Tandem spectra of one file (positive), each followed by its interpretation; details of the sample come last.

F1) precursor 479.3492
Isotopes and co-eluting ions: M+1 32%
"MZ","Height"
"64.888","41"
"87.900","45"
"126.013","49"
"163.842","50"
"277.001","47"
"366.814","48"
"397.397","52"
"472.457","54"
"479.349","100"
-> Tentative composition C30H48NaO3+. This ion alone may not settle the call. Some main peaks are unassigned, so the spectrum may be mixed. RT 12.0 min. CE 60.

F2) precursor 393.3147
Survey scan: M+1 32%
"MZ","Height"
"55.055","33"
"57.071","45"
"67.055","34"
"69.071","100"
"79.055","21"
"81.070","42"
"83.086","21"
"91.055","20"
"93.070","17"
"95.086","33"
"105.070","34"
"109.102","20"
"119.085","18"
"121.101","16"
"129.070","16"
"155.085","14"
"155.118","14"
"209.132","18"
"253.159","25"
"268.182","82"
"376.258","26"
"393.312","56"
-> Fragments with one fitting formula: 155.118 C8H15N2O+, 129.070 C10H9+, 121.101 C9H13+, 109.102 C8H13+, 105.070 C8H9+, 95.086 C7H11+, 93.070 C7H9+, 91.055 C7H7+, 83.086 C6H11+, 81.070 C6H9+, 79.055 C6H7+, 69.071 C5H9+, 67.055 C5H7+. Often a marker: 91.055 (benzyl or tropylium); isomers are possible. RT 10.0 min. CE 60.

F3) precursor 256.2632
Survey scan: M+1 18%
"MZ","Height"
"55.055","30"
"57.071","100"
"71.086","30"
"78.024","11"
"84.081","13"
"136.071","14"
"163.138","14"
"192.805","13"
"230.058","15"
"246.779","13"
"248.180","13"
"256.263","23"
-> C16H34NO+; most likely C16H33NO as [M+H]+. No structure assigned. Estimated probability 0.83. RT 12.4 min. CE 60.
Possible structures for C16H33NO [M+H]+ (probability): 0.31 Palmitamide, CCCCCCCCCCCCCCCC(N)=O | 0.69 not listed
Peak formulas, by exact mass: 55.055 C4H7+ | 57.071 C4H9+ | 71.086 C5H11+ | 84.081 C5H10N+ | 256.263 precursor

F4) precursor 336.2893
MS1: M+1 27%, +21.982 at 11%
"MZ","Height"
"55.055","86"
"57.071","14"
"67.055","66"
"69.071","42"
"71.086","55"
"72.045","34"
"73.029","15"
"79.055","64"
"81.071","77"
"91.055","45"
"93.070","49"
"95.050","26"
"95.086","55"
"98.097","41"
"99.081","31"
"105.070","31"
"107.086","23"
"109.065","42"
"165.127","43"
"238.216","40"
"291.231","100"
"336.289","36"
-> The ion is C21H38NO2+. Estimated probability 0.96. RT 10.6 min. CE 60.
Peak formulas, by exact mass: 55.055 C4H7+ | 57.071 C4H9+ | 67.055 C5H7+ | 69.071 C5H9+ | 71.086 C5H11+ | 72.045 C3H6NO+ | 73.029 C3H5O2+ | 79.055 C6H7+ | 81.071 C6H9+ | 91.055 C7H7+ | 93.070 C7H9+ | 95.050 C6H7O+ | 95.086 C7H11+ | 98.097 C6H12N+ | 99.081 C6H11O+ | 105.070 C8H9+ | 107.086 C8H11+ | 109.065 C7H9O+ | 165.127 C11H17O+ | 336.289 precursor

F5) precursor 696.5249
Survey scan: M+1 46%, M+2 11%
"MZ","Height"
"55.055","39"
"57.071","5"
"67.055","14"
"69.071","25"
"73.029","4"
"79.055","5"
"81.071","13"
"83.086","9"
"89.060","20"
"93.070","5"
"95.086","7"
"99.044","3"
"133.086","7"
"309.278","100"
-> The ion is C36H74NO11+. Likely class: Fatty Acyls. Estimated probability 0.95. RT 12.0 min. CE 60.
Peak formulas, by exact mass: 55.055 C4H7+ | 57.071 C4H9+ | 67.055 C5H7+ | 69.071 C5H9+ | 79.055 C6H7+ | 81.071 C6H9+ | 83.086 C6H11+ | 89.060 C4H9O2+ | 93.070 C7H9+ | 95.086 C7H11+ | 133.086 C6H13O3+

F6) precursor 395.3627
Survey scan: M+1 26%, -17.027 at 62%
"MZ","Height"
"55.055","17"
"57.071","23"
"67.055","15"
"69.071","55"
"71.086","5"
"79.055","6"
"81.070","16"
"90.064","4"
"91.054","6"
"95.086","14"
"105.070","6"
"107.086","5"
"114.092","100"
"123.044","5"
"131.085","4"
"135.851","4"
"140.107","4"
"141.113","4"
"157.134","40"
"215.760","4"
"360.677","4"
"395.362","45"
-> Tentative composition C24H47N2O2+. Estimated probability 0.89. RT 10.8 min. CE 60.
Peak formulas, by exact mass: 55.055 C4H7+ | 57.071 C4H9+ | 67.055 C5H7+ | 69.071 C5H9+ | 71.086 C5H11+ | 79.055 C6H7+ | 81.070 C6H9+ | 91.054 C7H7+ | 95.086 C7H11+ | 105.070 C8H9+ | 107.086 C8H11+ | 114.092 C6H12NO+ | 123.044 C7H7O2+ | 157.134 C8H17N2O+ | 395.362 precursor

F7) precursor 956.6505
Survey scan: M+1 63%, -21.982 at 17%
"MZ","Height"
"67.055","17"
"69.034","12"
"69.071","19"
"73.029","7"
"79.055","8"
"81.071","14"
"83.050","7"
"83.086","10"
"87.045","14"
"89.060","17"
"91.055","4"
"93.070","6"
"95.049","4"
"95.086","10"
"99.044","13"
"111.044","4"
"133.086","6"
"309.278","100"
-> Tentative composition C48H94NO17+. Estimated probability 0.66. RT 11.7 min. CE 60.
Peak formulas, by exact mass: 67.055 C5H7+ | 69.034 C4H5O+ | 69.071 C5H9+ | 73.029 C3H5O2+ | 79.055 C6H7+ | 81.071 C6H9+ | 83.050 C5H7O+ | 83.086 C6H11+ | 87.045 C4H7O2+ | 89.060 C4H9O2+ | 93.070 C7H9+ | 95.049 C6H7O+ | 95.086 C7H11+ | 99.044 C5H7O2+ | 133.086 C6H13O3+

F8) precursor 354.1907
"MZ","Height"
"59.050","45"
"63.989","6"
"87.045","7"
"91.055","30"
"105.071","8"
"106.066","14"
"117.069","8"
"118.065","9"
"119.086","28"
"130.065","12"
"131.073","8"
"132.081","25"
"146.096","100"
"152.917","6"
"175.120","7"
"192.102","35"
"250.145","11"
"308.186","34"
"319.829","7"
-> C18H28NO6+; most likely C18H27NO6 as [M+H]+. No structure assigned. Estimated probability 0.77. RT 12.8 min. CE 60.
Peak formulas, by exact mass: 59.050 C3H7O+ | 87.045 C4H7O2+ | 91.055 C7H7+ | 105.071 C8H9+ | 106.066 C7H8N+ | 117.069 C9H9+ | 118.065 C8H8N+ | 119.086 C9H11+ | 130.065 C9H8N+ | 132.081 C9H10N+ | 146.096 C10H12N+ | 192.102 C11H14NO2+ | 250.145 C14H20NO3+

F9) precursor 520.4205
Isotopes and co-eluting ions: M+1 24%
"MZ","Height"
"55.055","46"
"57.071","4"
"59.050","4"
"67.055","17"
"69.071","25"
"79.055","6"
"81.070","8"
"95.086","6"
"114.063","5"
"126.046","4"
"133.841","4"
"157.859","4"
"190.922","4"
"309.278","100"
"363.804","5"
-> Fragments with one fitting formula: 95.086 C7H11+, 81.070 C6H9+, 79.055 C6H7+, 69.071 C5H9+, 67.055 C5H7+. RT 12.2 min. CE 60.

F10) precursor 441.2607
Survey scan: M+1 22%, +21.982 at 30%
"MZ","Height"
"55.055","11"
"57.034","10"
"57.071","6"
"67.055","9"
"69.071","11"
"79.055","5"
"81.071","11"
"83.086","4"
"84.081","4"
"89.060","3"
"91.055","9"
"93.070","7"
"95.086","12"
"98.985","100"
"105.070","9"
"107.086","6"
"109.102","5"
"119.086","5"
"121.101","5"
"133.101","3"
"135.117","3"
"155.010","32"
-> Probably LPG O-14:1, C20H41O8P, as [M+H]+. Estimated probability 0.74. RT 10.2 min. CE 60.
Peak formulas, by exact mass: 55.055 C4H7+ | 57.034 C3H5O+ | 57.071 C4H9+ | 67.055 C5H7+ | 69.071 C5H9+ | 79.055 C6H7+ | 81.071 C6H9+ | 91.055 C7H7+ | 93.070 C7H9+ | 95.086 C7H11+ | 98.985 H4O4P+ | 105.070 C8H9+ | 107.086 C8H11+ | 109.102 C8H13+ | 119.086 C9H11+ | 121.101 C9H13+ | 155.010 C3H8O5P+

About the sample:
Source: Rattus norvegicus
MS platform: Thermo Q Exactive Orbitrap
Health: CCl4-induced liver fibrosis
Time: 2 weeks
Material: feces
Dose: 100 mg/kg body weight
Sample: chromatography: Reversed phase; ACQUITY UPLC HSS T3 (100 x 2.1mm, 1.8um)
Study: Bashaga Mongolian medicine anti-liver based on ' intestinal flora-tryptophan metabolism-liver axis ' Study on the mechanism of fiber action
